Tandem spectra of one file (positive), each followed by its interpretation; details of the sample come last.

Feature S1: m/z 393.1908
81.0700,11.8 [C6H9+] 93.0700,11.0 [C7H9+] 95.0494,10.7 [C6H7O+] 95.0857,14.8 [C7H11+] 97.0649,13.6 [C6H9O+] 99.0441,12.3 [C5H7O2+] 105.0700,14.2 [C8H9+] 107.0856,16.7 [C8H11+] 109.0647,16.0 [C7H9O+] 109.1016,14.0 [C8H13+] 119.0856,14.9 [C9H11+] 121.0647,10.4 [C8H9O+] 121.1011,13.1 [C9H13+] 123.0806,17.2 135.0805,14.0 [C9H11O+] 157.1015,13.3 [C12H13+] 159.1173,12.7 [C12H15+] 171.1170,12.8 [C13H15+] 183.1172,10.7 [C14H15+] 215.1070,10.5 [C14H15O2+ (loss of C7H14O5)] 229.1227,13.2 [C15H17O2+ (loss of C6H12O5)] 269.1541,16.4 [C18H21O2+ (loss of C3H8O5)] 283.1693,17.8 [C19H23O2+ (loss of C2H6O5)] 287.1635,11.3 301.1810,10.7 [C19H25O3+ (loss of C2H4O4)] 311.1642,21.6 [C20H23O3+ (loss of CH6O4)] 315.1599,12.4 [C19H23O4+ (loss of C2H6O3)] 329.1748,24.5 [C20H25O4+ (loss of CH2O2 + H2O)] 347.1851,16.8 [C20H27O5+ (loss of CH2O2)] 357.1320,11.8 357.1693,23.1 [C21H25O5+ (loss of 2 H2O)] 375.1409,15.3 375.1795,36.3 375.2175,10.6 376.1829,15.6 393.1907,100.0 [C21H29O7+ (precursor)]
Which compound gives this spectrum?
C21H29O7+; most likely C21H28O7 as [M+H]+. No structure assigned. tR 421 s.

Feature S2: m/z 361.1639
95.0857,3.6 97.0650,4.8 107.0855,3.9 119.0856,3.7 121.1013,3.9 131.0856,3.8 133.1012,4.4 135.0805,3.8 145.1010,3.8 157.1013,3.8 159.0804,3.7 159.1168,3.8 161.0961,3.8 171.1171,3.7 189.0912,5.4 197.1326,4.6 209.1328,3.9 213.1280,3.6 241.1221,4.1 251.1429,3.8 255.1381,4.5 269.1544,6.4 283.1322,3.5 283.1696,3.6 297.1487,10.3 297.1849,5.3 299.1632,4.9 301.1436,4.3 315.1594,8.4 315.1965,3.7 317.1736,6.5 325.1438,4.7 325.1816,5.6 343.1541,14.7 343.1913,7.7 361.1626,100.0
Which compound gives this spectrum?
Neutral losses: H2O to 343.1541, CO2 to 317.1736, CH2O2 to 315.1594, CH2O2 + H2O to 297.1487. Formula candidates: C20H25O6+ 0.81; C12H29N2O8S+ 0.09. Top candidate: [M+H]+ of C20H24O6. If C20H25O6+: fragment formulas: 343.1541 C20H23O5+, 325.1438 C20H21O4+, 315.1594 C19H23O4+, 301.1436 C18H21O4+, 297.1487 C19H21O3+, 283.1696 C19H23O2+, 269.1544 C18H21O2+, 255.1381 C17H19O2+, 251.1429 C18H19O+, 241.1221 C16H17O2+, 213.1280 C15H17O+, 209.1328 C16H17+, 197.1326 C15H17+, 189.0912 C12H13O2+, 171.1171 C13H15+, 161.0961 C11H13O+, 159.1168 C12H15+, 159.0804 C11H11O+, 157.1013 C12H13+, 145.1010 C11H13+, 135.0805 C9H11O+, 133.1012 C10H13+, 131.0856 C10H11+, 121.1013 C9H13+, 119.0856 C9H11+, 107.0855 C8H11+, 97.0650 C6H9O+, 95.0857 C7H11+. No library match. tR 423 s.

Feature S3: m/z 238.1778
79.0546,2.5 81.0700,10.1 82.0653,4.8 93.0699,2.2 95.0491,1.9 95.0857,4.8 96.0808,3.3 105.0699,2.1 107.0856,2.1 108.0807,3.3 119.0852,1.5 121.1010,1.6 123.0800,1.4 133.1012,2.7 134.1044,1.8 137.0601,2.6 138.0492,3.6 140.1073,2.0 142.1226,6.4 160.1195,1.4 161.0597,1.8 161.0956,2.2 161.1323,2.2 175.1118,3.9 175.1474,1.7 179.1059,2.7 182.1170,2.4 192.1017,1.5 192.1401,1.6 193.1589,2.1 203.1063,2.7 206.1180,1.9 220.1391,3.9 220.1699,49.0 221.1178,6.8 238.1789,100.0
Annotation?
Ion formula C12H25NNaO2+; adduct and structure open. Another ion of the same compound would help confirm this. tR 408 s.

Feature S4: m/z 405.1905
81.0703,6.0 [C6H9+] 93.0700,6.7 [C7H9+] 95.0493,6.2 [C6H7O+] 95.0856,6.4 [C7H11+] 97.0651,5.5 [C6H9O+] 99.0441,6.4 [C5H7O2+] 105.0700,5.1 [C8H9+] 107.0856,8.6 [C8H11+] 109.0647,7.3 [C7H9O+] 114.0915,14.5 119.0856,7.0 [C9H11+] 121.1013,7.4 [C9H13+] 123.0806,7.1 133.1013,6.0 [C10H13+] 143.0859,5.0 [C11H11+] 145.0654,4.9 [C10H9O+] 145.1015,6.0 [C11H13+] 157.1016,6.5 [C12H13+] 159.1171,5.6 [C12H15+] 161.0961,7.0 [C11H13O+] 171.1169,7.5 [C13H15+] 173.0968,4.9 [C12H13O+] 187.1120,6.5 [C13H15O+] 203.1066,5.0 [C13H15O2+] 225.1277,5.4 [C16H17O+ (loss of C6H12O6)] 281.1539,6.2 [C19H21O2+ (loss of C3H8O5)] 299.1638,5.9 [C19H23O3+ (loss of C3H6O4)] 323.1646,10.1 [C21H23O3+ (loss of CH6O4)] 341.1756,15.0 [C21H25O4+ (loss of CH2O2 + H2O)] 345.1703,6.9 [C20H25O5+ (loss of C2H4O2)] 359.1853,9.2 [C21H27O5+ (loss of CH2O2)] 369.1678,10.5 373.1621,6.5 387.1405,5.7 387.1793,21.0 405.1892,100.0 [C22H29O7+ (precursor)]
Annotation?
C22H29O7+; most likely C22H28O7 as [M+H]+. No structure assigned. tR 421 s.

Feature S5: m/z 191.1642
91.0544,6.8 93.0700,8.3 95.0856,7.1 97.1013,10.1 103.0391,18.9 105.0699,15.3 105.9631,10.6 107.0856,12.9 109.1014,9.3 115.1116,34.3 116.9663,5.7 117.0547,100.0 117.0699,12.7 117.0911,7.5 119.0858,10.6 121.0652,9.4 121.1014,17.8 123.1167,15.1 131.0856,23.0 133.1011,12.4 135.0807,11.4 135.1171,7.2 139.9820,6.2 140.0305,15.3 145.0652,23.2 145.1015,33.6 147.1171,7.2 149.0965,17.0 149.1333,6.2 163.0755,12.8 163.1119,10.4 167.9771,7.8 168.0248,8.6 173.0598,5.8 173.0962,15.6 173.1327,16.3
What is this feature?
Ion formula probably C10H23O3+. Much of the strong signal is not assigned to this ion. tR 415 s.

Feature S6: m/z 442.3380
95.0856,2.6 97.0649,2.7 99.0805,3.6 101.0961,3.7 107.0853,2.4 109.1013,2.0 115.0757,7.2 [C6H11O2+] 117.0911,100.0 [C6H13O2+] 119.0854,2.5 123.0805,2.8 133.1011,2.5 139.0758,3.2 175.1331,42.5 [C9H19O3+] 233.1750,11.1 [C12H25O4+] 251.1857,4.9 [C12H27O5+ (loss of C9H21NO3)] 325.1801,2.3 343.1911,3.2 361.1627,2.2 361.2008,3.5 365.1610,2.4 371.1854,3.1 389.1574,3.1 389.1954,3.6 401.1577,3.2 407.1695,3.9 407.2072,3.8 425.2228,2.0 425.3112,15.4 [C21H45O8+ (loss of NH3)]
Identity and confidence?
Likely PPG (7), CC(O)COC(C)COC(C)COC(C)COC(C)COC(C)COC(C)CO (C21H44O8, [M+NH4]+). Likely class: Organooxygen compounds. tR 420 s.
Chance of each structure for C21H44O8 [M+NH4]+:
  PPG (7), CC(O)COC(C)COC(C)COC(C)COC(C)COC(C)COC(C)CO 73%
  CC(O)COCC(C)OCC(C)OCC(C)OCC(C)OCC(C)OCC(C)O 4%
  something else 23%

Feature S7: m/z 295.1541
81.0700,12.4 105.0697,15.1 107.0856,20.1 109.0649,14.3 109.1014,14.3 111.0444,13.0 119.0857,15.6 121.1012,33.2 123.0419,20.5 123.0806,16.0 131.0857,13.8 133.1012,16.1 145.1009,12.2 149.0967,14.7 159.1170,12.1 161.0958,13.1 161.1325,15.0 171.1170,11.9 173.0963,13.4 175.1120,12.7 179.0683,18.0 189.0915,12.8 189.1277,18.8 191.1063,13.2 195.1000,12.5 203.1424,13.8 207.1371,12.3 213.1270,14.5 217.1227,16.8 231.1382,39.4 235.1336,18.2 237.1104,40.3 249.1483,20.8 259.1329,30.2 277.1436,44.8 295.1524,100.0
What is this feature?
Neutral losses: H2O to 277.1436, 2 H2O to 259.1329, CH2O2 to 249.1483, CH2O2 + H2O to 231.1382. Small ions: 171.1170 C13H15+, 161.1325 C12H17+, 159.1170 C12H15+, 149.0967 C10H13O+, 145.1009 C11H13+, 133.1012 C10H13+, 131.0857 C10H11+, 121.1012 C9H13+, 119.0857 C9H11+, 111.0444 C6H7O2+, 109.1014 C8H13+, 109.0649 C7H9O+, 107.0856 C8H11+, 105.0697 C8H9+, 81.0700 C6H9+. Formula: undetermined. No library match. tR 417 s.

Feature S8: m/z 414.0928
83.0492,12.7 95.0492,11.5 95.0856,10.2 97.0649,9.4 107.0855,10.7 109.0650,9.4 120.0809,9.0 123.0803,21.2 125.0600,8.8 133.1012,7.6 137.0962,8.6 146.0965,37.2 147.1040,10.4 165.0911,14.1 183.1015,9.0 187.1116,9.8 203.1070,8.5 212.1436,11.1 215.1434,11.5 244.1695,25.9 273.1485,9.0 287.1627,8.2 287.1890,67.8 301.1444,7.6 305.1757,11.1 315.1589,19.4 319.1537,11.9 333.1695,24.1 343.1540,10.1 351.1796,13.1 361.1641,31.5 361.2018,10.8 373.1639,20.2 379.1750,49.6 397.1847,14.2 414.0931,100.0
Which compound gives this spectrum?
Small ions: 165.0911 C10H13O2+, 146.0965 C10H12N+, 137.0962 C9H13O+, 133.1012 C10H13+, 125.0600 C7H9O2+, 120.0809 C8H10N+, 109.0650 C7H9O+, 107.0855 C8H11+, 97.0649 C6H9O+, 95.0856 C7H11+, 95.0492 C6H7O+, 83.0492 C5H7O+. Formula: undetermined. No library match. tR 410 s.

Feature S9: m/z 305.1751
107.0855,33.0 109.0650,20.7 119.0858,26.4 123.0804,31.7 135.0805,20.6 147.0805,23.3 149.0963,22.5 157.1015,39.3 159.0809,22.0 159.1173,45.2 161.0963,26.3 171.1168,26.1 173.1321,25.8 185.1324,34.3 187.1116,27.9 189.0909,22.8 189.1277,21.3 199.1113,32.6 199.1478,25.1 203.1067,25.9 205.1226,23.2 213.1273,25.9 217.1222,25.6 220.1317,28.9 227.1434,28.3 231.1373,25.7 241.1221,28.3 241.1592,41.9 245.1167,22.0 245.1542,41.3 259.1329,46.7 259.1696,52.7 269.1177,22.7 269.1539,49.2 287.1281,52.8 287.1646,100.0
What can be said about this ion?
Neutral losses: H2O to 287.1646, 2 H2O to 269.1539, CH2O2 to 259.1696, C2H6O to 259.1329. Small ions: 171.1168 C13H15+, 159.1173 C12H15+, 157.1015 C12H13+, 149.0963 C10H13O+, 135.0805 C9H11O+, 119.0858 C9H11+, 109.0650 C7H9O+, 107.0855 C8H11+. Formula: undetermined. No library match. tR 421 s.

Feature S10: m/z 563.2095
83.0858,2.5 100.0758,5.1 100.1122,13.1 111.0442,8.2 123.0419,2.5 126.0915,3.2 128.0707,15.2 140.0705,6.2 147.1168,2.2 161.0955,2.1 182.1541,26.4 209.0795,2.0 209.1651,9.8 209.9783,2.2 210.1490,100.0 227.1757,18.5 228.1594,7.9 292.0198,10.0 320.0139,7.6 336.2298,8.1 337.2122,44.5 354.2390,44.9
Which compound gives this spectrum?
Small ions: 140.0705 C7H10NO2+, 128.0707 C6H10NO2+, 111.0442 C6H7O2+, 100.1122 C6H14N+, 100.0758 C5H10NO+. Formula: undetermined. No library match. tR 415 s.

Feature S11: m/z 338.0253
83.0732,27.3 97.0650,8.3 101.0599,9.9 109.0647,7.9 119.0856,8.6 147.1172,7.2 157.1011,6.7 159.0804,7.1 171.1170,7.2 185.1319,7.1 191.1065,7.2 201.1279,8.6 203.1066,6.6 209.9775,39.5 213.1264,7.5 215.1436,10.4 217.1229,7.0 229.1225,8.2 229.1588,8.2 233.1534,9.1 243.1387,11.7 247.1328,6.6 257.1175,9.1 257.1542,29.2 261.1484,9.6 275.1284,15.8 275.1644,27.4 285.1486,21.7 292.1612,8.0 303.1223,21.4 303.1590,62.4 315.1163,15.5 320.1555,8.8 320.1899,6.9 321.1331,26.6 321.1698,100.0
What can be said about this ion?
Small ions: 119.0856 C9H11+, 109.0647 C7H9O+, 101.0599 C5H9O2+, 97.0650 C6H9O+. Formula: undetermined. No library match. tR 406 s.

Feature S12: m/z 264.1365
83.0493,2.1 85.0650,2.9 105.0467,4.4 [C5H10Cl+ (loss of C7H13NO3)] 111.0442,7.5 [C6H7O2+ (loss of C6H16ClNO)] 115.0756,3.0 122.0732,17.8 [C5H13ClN+ (loss of C7H10O3)] 129.0546,2.8 186.1048,2.4 204.1152,75.9 [C10H19ClNO+ (loss of C2H4O2)] 214.0992,2.2 232.1102,100.0 [C11H19ClNO2+ (loss of CH4O)] 264.1347,9.0 [C12H23ClNO3+ (precursor)]
Which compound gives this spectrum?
Ion formula probably C12H23ClNO3+. tR 425 s.

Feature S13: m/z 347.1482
93.0700,4.1 [C7H9+] 97.0649,3.6 [C6H9O+] 107.0855,4.8 [C8H11+] 109.0648,3.9 [C7H9O+] 119.0856,4.4 [C9H11+] 123.0805,4.8 133.1012,5.5 [C10H13+] 135.0806,4.7 [C9H11O+] 145.1011,4.6 [C11H13+] 147.0805,3.6 [C10H11O+] 157.1013,4.7 [C12H13+ (loss of C5H11NaO6)] 159.1170,4.2 [C12H15+ (loss of C5H9NaO6)] 171.1168,5.8 [C13H15+ (loss of C4H9NaO6)] 183.1169,3.6 [C14H15+ (loss of C3H9NaO6)] 187.1116,4.3 [C13H15O+ (loss of C4H9NaO5)] 195.1169,3.9 [C15H15+ (loss of C2H9NaO6)] 197.1325,3.6 [C15H17+ (loss of C2H7NaO6)] 199.1116,4.1 [C14H15O+ (loss of C3H9NaO5)] 209.1325,4.5 [C16H17+ (loss of CH7NaO6)] 213.0904,3.5 [C14H13O2+ (loss of C3H11NaO4)] 227.1073,4.6 [C15H15O2+ (loss of C2H9NaO4)] 237.1274,4.1 241.1224,3.8 [C16H17O2+ (loss of CH7NaO4)] 241.1589,4.0 255.1378,6.9 [C17H19O2+ (loss of H5NaO4)] 269.1537,5.5 283.1330,6.8 283.1691,9.2 287.1642,4.0 301.1433,7.7 301.1804,9.9 303.1561,7.1 [C16H24NaO4+ (loss of CO2)] 311.1643,7.9 329.1377,12.1 329.1750,16.7 347.1466,100.0 [C17H24NaO6+ (precursor)]
What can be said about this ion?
Ion formula probably C17H24NaO6+. tR 403 s.

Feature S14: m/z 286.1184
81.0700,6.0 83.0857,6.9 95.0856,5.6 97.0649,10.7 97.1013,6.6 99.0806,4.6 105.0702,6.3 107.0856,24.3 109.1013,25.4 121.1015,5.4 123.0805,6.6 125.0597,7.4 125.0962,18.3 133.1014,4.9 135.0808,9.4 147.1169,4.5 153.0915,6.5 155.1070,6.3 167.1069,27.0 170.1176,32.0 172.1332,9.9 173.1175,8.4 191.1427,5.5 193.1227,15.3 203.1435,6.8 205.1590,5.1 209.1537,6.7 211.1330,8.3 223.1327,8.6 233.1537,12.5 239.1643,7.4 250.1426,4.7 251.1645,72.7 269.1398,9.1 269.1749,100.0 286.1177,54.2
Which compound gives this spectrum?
Small ions: 172.1332 C9H18NO2+, 170.1176 C9H16NO2+, 167.1069 C10H15O2+, 155.1070 C9H15O2+, 153.0915 C9H13O2+, 135.0808 C9H11O+, 125.0962 C8H13O+, 125.0597 C7H9O2+, 121.1015 C9H13+, 109.1013 C8H13+, 107.0856 C8H11+, 105.0702 C8H9+, 97.0649 C6H9O+, 95.0856 C7H11+, 83.0857 C6H11+, 81.0700 C6H9+. Formula: undetermined. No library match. tR 425 s.

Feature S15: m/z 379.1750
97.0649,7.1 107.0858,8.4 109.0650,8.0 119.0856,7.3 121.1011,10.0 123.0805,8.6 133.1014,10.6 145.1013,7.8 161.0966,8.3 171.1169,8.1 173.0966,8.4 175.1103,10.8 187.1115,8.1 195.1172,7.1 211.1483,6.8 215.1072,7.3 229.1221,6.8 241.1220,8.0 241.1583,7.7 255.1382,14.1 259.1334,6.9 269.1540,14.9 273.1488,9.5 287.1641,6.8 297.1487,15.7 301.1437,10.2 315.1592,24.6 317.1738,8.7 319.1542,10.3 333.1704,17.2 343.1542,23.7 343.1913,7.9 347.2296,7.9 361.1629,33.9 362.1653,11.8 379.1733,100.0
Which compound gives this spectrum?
Neutral losses: 2 H2O to 343.1542, CH2O2 to 333.1704, C2H4O2 to 319.1542, CH2O2 + H2O to 315.1592. Small ions: 171.1169 C13H15+, 145.1013 C11H13+, 133.1014 C10H13+, 121.1011 C9H13+, 119.0856 C9H11+, 109.0650 C7H9O+, 107.0858 C8H11+, 97.0649 C6H9O+. Formula: undetermined. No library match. tR 402 s.

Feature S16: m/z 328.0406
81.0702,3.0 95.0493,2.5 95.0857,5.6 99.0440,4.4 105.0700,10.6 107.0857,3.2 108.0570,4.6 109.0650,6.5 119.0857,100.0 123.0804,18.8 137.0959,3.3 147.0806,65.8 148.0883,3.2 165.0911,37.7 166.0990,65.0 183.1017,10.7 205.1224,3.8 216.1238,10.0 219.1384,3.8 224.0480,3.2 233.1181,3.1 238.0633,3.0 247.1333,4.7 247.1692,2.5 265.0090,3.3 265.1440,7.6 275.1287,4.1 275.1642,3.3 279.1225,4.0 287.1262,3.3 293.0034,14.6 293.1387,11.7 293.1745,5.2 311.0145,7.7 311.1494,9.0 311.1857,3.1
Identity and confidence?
Neutral losses: H2O + NH3 to 293.0034. Small ions: 119.0857 C9H11+, 109.0650 C7H9O+, 105.0700 C8H9+, 95.0857 C7H11+. Formula candidates: C14H15ClNO4S+ 0.40. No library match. tR 415 s.

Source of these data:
Source given for the study: environmental samples
Instrument: Q Exactive
Extract: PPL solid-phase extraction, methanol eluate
Setting: dark incubation experiment
Material: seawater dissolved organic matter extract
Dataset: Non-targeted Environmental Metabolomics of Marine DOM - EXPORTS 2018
